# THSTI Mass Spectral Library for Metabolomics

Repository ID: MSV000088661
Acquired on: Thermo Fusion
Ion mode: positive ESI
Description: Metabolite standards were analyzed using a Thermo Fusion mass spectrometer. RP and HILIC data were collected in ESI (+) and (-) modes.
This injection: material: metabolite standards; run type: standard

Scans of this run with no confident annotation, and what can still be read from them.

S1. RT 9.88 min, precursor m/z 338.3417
60.9164 9
79.0549 10 C6H7+
81.0706 44 C6H9+
83.0863 59 C6H11+
85.1019 9 C6H13+
86.0608 11 C4H8NO+
93.0707 33 C7H9+
95.0858 73 C7H11+
97.0657 51 C6H9O+
97.1020 100 C7H13+
99.0603 8
100.0766 35 C5H10NO+
107.0865 45 C8H11+
107.8661 7
109.1022 42 C8H13+
111.0815 36 C7H11O+
111.1175 17 C8H15+
114.0924 38 C6H12NO+
121.1023 41 C9H13+
123.1178 9 C9H15+
123.8704 9
125.0967 11 C8H13O+
128.1081 8 C7H14NO+
135.1180 42 C10H15+
149.1336 14 C11H17+
194.8378 7
231.8127 7
261.9645 8
Call: C22H44NO+; most likely C22H43NO as [M+H]+. No structure assigned. Class: Fatty Acyls.

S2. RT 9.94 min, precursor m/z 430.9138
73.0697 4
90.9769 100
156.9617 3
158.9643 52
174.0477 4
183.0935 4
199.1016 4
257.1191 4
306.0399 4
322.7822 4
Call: Reads as inorganic or metal-containing ion.

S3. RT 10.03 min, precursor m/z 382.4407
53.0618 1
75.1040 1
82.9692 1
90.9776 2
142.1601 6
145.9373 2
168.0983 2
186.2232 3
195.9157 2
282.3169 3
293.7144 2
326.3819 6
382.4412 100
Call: Ion formula C26H56N+; adduct and structure open. This scan alone may not settle the call.

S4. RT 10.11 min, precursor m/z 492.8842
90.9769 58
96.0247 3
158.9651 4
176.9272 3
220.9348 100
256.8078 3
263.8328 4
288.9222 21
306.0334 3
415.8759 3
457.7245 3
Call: Reads as inorganic or metal-containing ion.

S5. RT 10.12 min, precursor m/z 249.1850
50.9534 3
59.0825 3
76.8741 3
84.9603 9
91.0548 5 C7H7+
117.9887 3
118.0762 3
137.0598 49 C8H9O2+
192.9124 7
193.1224 100 C12H17O2+ from *c1cc(C(C)=O)cc(C(C)(C)C)c1O
194.1263 4
233.1554 5
249.1851 24 C16H25O2+ (precursor)
Call: Likely 3',5'-Bis(tert-butyl)-4'-hydroxyacetophenone, CC(=O)c1cc(C(C)(C)C)c(O)c(C(C)(C)C)c1 (C16H24O2, [M+H]+).
Possible structures for C16H24O2 [M+H]+ (probability): 3',5'-Bis(tert-butyl)-4'-hydroxyacetophenone, CC(=O)c1cc(C(C)(C)C)c(O)c(C(C)(C)C)c1 (0.83) | 1-(3,5-dibutyl-4-hydroxyphenyl)ethanone, CCCCc1cc(C(C)=O)cc(CCCC)c1O (0.04) | not listed (0.13)

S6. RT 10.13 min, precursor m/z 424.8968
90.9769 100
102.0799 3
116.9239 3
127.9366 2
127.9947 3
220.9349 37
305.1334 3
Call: Reads as inorganic or metal-containing ion.

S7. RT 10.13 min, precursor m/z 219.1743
50.9571 3
54.0847 3
77.9648 3
82.9455 5
84.9600 23
91.8810 3
92.0499 3
95.9803 3
119.0862 14 C9H11+
121.1023 18 C9H13+
133.1024 16 C10H13+
143.0740 5
161.1340 16 C12H17+
191.9961 4
203.1434 100 C14H19O+
219.1747 61 C15H23O+ (precursor)
Call: Ion formula C15H23O+; adduct and structure open. This scan alone may not settle the call.

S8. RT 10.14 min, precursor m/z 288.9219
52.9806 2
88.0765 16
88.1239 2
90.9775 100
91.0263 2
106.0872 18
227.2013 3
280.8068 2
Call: Reads as inorganic or metal-containing ion.

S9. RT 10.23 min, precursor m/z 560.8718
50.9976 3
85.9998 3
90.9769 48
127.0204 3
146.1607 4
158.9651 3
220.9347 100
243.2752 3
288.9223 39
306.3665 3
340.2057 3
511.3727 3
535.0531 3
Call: Reads as inorganic or metal-containing ion.

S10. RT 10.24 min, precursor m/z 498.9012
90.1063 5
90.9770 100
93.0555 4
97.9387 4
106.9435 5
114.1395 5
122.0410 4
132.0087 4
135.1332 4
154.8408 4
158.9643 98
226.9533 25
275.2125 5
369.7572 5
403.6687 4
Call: Reads as salt cluster ion (C7H3O10F6Na6+).

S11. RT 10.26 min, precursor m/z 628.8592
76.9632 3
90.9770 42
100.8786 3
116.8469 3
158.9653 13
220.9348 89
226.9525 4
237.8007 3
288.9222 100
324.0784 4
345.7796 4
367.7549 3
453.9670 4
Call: Reads as inorganic or metal-containing ion.

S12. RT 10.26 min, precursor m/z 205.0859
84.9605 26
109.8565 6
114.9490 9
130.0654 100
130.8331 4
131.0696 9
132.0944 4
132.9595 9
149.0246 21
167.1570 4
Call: Ion formula C12H13O3+; adduct and structure open. This scan alone may not settle the call. Much of the strong signal is not assigned to this ion.

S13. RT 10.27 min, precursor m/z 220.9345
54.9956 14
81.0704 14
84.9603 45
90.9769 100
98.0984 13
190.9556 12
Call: Reads as inorganic or metal-containing ion.

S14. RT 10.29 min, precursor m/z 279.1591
80.9486 3
84.9599 6
149.0235 100 C8H5O3+
150.0269 4
158.9279 6
176.9398 3
201.0468 4
204.9349 3
219.0570 15
Call: C16H23O4+; most likely C16H22O4 as [M+H]+. No structure assigned. Class: Benzene and substituted derivatives.
Possible structures for C16H22O4 [M+H]+ (probability): Dibutyl phthalate, CCCCOC(=O)c1ccccc1C(=O)OCCCC (0.30) | Diisobutyl phthalate, CC(C)COC(=O)c1ccccc1C(=O)OCC(C)C (0.08) | not listed (0.62)

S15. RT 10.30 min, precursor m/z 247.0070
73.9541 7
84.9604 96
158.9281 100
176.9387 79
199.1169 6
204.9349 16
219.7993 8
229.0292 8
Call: Reads as inorganic or metal-containing ion.

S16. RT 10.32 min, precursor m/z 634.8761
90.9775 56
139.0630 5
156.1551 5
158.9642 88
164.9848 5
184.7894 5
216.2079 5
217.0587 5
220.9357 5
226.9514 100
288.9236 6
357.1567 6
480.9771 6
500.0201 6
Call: Reads as inorganic or metal-containing ion.
